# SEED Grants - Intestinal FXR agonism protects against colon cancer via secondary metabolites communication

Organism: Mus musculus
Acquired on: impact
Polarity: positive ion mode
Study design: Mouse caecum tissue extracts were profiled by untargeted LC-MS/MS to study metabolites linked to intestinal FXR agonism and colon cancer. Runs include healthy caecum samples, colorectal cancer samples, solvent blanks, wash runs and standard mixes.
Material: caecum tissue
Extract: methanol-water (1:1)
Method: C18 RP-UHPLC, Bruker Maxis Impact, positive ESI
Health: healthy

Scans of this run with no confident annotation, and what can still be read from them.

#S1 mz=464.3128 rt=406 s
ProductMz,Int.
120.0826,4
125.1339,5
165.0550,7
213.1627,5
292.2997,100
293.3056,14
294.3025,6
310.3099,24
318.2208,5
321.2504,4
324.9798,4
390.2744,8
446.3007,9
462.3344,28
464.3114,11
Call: Probably LPE O-18:2, C23H46NO6P, as [M+H]+.
Peaks:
- m/z 464.3114 C23H47NO6P+ (precursor)
- m/z 446.3007 C23H45NO5P+ (loss of H2O)
- m/z 390.2744 C20H41NO4P+ (loss of C3H6O2)
- m/z 310.3099 C20H40NO+
- m/z 292.2997 C20H38N+
- m/z 213.1627 C16H21+
- m/z 165.0550 C9H9O3+

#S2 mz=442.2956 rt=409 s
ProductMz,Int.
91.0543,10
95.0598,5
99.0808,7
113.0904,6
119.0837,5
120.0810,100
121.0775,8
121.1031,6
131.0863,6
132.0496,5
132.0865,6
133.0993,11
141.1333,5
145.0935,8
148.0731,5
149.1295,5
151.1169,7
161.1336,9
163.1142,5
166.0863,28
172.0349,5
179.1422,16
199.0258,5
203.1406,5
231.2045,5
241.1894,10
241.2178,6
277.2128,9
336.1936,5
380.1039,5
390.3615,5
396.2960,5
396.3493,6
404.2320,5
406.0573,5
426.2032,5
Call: Ion formula probably C27H40NO4+.
Peaks:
- m/z 179.1422 C12H19O+
- m/z 166.0863 C9H12NO2+
- m/z 120.0810 C8H10N+
- m/z 99.0808 C6H11O+
- m/z 91.0543 C7H7+

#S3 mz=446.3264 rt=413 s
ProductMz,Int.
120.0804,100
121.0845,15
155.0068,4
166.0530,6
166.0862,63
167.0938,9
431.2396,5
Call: Composition C27H44NO4+; not identified further. This scan alone may not settle the call.
Peaks:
- m/z 166.0862 C9H12NO2+
- m/z 120.0804 C8H10N+

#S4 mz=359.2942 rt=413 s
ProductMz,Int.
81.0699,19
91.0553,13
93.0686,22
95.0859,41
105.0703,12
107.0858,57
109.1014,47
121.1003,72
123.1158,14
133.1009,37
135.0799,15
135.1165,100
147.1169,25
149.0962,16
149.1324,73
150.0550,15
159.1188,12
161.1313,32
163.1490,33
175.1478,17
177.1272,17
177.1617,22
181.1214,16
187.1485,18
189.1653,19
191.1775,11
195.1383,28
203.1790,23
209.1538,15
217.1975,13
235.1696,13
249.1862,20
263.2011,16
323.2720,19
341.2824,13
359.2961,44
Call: [M+H-H2O]+ of C24H40O3; best candidate, uncertain: Lithocholic acid, CC(CCC(=O)O)C1CCC2C3CCC4CC(O)CCC4(C)C3CCC12C.
Chance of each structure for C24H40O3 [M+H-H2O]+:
- 0.59 Lithocholic acid, CC(CCC(=O)O)C1CCC2C3CCC4CC(O)CCC4(C)C3CCC12C
- 0.04 CC(CCC(=O)O)C1CCC2C3CCC4CCCC(O)C4(C)C3CCC12C
- 0.03 7alpha-Hydroxy-5beta-cholan-24-oic Acid, CC(CCC(=O)O)C1CCC2C3C(O)CC4CCCCC4(C)C3CCC12C
- 0.34 something else
Peaks:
- m/z 359.2961 C24H39O2+ (precursor)
- m/z 341.2824 C24H37O+ (loss of H2O)
- m/z 323.2720 C24H35+ (loss of 2 H2O)
- m/z 263.2011 C17H27O2+ (loss of C7H12)
- m/z 235.1696 C15H23O2+
- m/z 209.1538 C13H21O2+
- m/z 203.1790 C15H23+
- m/z 195.1383 C12H19O2+
- m/z 187.1485 C14H19+
- m/z 181.1214 C11H17O2+
- m/z 177.1272 C12H17O+
- m/z 175.1478 C13H19+
- m/z 161.1313 C12H17+
- m/z 149.1324 C11H17+
- m/z 149.0962 C10H13O+
- m/z 147.1169 C11H15+
- m/z 135.1165 C10H15+
- m/z 135.0799 C9H11O+
- m/z 133.1009 C10H13+
- m/z 123.1158 C9H15+
- m/z 121.1003 C9H13+
- m/z 109.1014 C8H13+
- m/z 107.0858 C8H11+
- m/z 105.0703 C8H9+
- m/z 95.0859 C7H11+
- m/z 81.0699 C6H9+

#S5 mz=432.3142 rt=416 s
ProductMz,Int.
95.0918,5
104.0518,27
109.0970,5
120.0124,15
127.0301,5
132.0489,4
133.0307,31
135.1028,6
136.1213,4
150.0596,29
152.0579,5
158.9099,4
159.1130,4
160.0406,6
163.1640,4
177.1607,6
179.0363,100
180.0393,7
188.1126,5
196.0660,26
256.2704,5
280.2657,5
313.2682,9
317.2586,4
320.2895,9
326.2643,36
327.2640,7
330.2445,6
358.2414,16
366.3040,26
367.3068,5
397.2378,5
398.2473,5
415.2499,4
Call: Ion formula probably C23H46NO4S+.

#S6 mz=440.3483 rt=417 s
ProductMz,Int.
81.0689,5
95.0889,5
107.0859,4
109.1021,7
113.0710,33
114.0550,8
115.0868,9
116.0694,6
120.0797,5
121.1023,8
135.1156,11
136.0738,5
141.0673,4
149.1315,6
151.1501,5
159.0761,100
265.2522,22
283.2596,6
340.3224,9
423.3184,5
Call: Likely formula C24H45N3O4 ([M+H]+, ion C24H46N3O4+). Class: Carboxylic acids and derivatives. This scan alone may not settle the call.
Peaks:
- m/z 265.2522 C18H33O+
- m/z 159.0761 C6H11N2O3+
- m/z 149.1315 C11H17+
- m/z 120.0797 C8H10N+
- m/z 115.0868 C5H11N2O+
- m/z 114.0550 C5H8NO2+
- m/z 113.0710 C5H9N2O+
- m/z 107.0859 C8H11+
- m/z 81.0689 C6H9+

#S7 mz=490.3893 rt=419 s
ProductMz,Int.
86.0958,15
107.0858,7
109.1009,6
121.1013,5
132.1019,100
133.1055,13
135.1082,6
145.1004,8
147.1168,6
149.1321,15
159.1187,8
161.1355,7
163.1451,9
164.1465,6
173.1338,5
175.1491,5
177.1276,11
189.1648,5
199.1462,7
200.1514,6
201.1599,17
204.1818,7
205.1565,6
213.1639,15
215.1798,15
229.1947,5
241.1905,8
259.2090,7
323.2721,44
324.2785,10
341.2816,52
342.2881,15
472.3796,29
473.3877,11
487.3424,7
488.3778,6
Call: Tentatively leucinolithocholic acid, CC(C)CC(NC(=O)CCC(C)C1CCC2C3CCC4CC(O)CCC4(C)C3CCC12C)C(=O)O or a related isomer (C30H51NO4, [M+H]+). Class: Steroids and steroid derivatives.
Chance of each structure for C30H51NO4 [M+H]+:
- 0.21 leucinolithocholic acid, CC(C)CC(NC(=O)CCC(C)C1CCC2C3CCC4CC(O)CCC4(C)C3CCC12C)C(=O)O
- 0.13 isoleucinolithocholic acid, CCC(C)C(NC(=O)CCC(C)C1CCC2C3CCC4CC(O)CCC4(C)C3CCC12C)C(=O)O
- 0.03 CC(CCC(=O)NCCCCCC(=O)O)C1CCC2C3CCC4CC(O)CCC4(C)C3CCC12C
- 0.63 something else
Peaks:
- m/z 473.3877 C30H51NO3+•
- m/z 472.3796 C30H50NO3+ (loss of H2O)
- m/z 229.1947 C17H25+
- m/z 215.1798 C16H23+
- m/z 213.1639 C16H21+
- m/z 177.1276 C12H17O+
- m/z 149.1321 C11H17+
- m/z 147.1168 C11H15+
- m/z 145.1004 C11H13+
- m/z 132.1019 C6H14NO2+
- m/z 121.1013 C9H13+
- m/z 109.1009 C8H13+
- m/z 107.0858 C8H11+
- m/z 86.0958 C5H12N+

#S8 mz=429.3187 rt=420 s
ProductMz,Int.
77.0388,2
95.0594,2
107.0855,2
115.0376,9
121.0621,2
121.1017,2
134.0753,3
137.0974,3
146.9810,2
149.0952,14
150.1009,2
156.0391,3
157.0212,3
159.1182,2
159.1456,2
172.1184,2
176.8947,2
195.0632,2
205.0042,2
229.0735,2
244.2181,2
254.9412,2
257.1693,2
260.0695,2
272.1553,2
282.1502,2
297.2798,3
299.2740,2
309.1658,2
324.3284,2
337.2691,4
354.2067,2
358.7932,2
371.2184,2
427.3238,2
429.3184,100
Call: By mass alone: 172.1184 C6H14N5O+, 121.1017 C9H13+, 107.0855 C8H11+, 77.0388 C6H5+.

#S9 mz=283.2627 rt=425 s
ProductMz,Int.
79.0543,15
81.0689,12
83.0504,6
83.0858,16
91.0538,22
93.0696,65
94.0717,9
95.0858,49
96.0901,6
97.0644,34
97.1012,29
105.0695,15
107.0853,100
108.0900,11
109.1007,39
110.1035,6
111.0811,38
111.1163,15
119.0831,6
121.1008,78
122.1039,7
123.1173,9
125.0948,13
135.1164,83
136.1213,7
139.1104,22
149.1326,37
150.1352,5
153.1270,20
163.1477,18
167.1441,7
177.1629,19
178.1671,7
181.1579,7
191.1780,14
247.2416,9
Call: Likely formula C18H34O2 ([M+H]+, ion C18H35O2+).
Peaks:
- m/z 247.2416 C18H31+ (loss of 2 H2O)
- m/z 181.1579 C12H21O+
- m/z 153.1270 C10H17O+
- m/z 149.1326 C11H17+
- m/z 135.1164 C10H15+
- m/z 123.1173 C9H15+
- m/z 121.1008 C9H13+
- m/z 111.1163 C8H15+
- m/z 111.0811 C7H11O+
- m/z 109.1007 C8H13+
- m/z 107.0853 C8H11+
- m/z 105.0695 C8H9+
- m/z 97.1012 C7H13+
- m/z 97.0644 C6H9O+
- m/z 95.0858 C7H11+
- m/z 93.0696 C7H9+
- m/z 91.0538 C7H7+
- m/z 83.0858 C6H11+
- m/z 81.0689 C6H9+
- m/z 79.0543 C6H7+

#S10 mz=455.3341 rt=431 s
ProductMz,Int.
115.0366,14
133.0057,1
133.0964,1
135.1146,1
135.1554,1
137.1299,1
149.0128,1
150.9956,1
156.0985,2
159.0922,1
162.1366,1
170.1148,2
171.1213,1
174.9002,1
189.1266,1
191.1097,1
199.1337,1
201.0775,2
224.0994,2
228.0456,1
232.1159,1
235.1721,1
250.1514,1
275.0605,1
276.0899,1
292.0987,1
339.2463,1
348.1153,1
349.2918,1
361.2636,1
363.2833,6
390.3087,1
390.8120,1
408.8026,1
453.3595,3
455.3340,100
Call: Ion formula probably C24H48NaO6+.

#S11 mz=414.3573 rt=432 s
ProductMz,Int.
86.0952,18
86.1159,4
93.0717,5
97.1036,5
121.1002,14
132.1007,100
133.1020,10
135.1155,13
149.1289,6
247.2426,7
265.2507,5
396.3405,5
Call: Composition C24H48NO4+; not identified further. This scan alone may not settle the call.
Peaks:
- m/z 132.1007 C6H14NO2+
- m/z 121.1002 C9H13+

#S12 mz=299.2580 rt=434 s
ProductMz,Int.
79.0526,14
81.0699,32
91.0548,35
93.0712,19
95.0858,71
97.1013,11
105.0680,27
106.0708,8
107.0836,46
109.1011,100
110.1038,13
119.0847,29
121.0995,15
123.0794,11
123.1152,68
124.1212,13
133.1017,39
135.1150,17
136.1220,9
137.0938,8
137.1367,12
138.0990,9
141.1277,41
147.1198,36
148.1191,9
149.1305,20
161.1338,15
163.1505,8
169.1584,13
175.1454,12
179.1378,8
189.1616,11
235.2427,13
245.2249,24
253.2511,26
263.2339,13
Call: [M+H]+ of C18H34O3; best candidate, uncertain: 10-Oxooctadecanoic acid, CCCCCCCCC(=O)CCCCCCCCC(=O)O. Class: Fatty Acyls.
Chance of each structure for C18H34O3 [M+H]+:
- 0.62 10-Oxooctadecanoic acid, CCCCCCCCC(=O)CCCCCCCCC(=O)O
- 0.38 something else
Peaks:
- m/z 253.2511 C17H33O+ (loss of CH2O2)
- m/z 245.2249 C18H29+ (loss of 3 H2O)
- m/z 235.2427 C17H31+ (loss of CH2O2 + H2O)
- m/z 169.1584 C11H21O+
- m/z 141.1277 C9H17O+
- m/z 133.1017 C10H13+
- m/z 123.0794 C8H11O+
- m/z 119.0847 C9H11+
- m/z 109.1011 C8H13+
- m/z 97.1013 C7H13+
- m/z 95.0858 C7H11+
- m/z 91.0548 C7H7+
- m/z 81.0699 C6H9+

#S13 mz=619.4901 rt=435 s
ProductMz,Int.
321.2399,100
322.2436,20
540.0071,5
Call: Ion formula probably C36H68NaO6+.
Peaks:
- m/z 321.2399 C18H34NaO3+

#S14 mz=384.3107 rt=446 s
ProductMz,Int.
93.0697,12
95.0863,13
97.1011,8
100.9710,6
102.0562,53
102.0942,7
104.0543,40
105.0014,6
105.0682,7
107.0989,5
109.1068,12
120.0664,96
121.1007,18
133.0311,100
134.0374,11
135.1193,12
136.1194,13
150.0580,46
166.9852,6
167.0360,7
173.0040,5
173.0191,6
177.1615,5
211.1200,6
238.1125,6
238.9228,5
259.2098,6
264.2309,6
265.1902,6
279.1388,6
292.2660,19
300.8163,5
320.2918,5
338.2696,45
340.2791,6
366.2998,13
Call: Composition C22H42NO4+; not identified further. This scan alone may not settle the call.

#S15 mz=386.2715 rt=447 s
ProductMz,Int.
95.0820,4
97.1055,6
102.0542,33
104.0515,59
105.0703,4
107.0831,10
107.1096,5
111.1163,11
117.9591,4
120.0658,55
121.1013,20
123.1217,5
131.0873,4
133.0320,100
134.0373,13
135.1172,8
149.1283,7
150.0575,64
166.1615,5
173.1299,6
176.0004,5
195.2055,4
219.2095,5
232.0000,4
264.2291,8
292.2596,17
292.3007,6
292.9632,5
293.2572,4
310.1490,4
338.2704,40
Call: Probably FA 16:1 amide of methionine, C21H39NO3S, as [M+H]+.
Peaks:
- m/z 292.3007 C20H38N+ (loss of CH2O3S)
- m/z 219.2095 C16H27+
- m/z 150.0575 C5H12NO2S+
- m/z 135.1172 C10H15+
- m/z 133.0320 C5H9O2S+
- m/z 121.1013 C9H13+
- m/z 120.0658 C4H10NO3+
- m/z 117.9591 C2NO3S+
- m/z 111.1163 C8H15+
- m/z 105.0703 C8H9+
- m/z 102.0542 C4H8NO2+

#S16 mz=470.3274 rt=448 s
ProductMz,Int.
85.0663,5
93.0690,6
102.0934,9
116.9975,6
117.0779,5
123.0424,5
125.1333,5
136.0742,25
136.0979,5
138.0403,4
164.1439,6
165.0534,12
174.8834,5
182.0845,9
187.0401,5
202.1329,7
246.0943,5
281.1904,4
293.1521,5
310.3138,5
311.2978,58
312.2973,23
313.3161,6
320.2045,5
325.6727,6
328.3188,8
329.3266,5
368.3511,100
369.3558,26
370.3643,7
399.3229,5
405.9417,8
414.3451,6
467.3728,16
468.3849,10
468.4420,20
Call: Composition C29H44NO4+; not identified further. This scan alone may not settle the call. Much of the strong signal is not assigned to this ion.
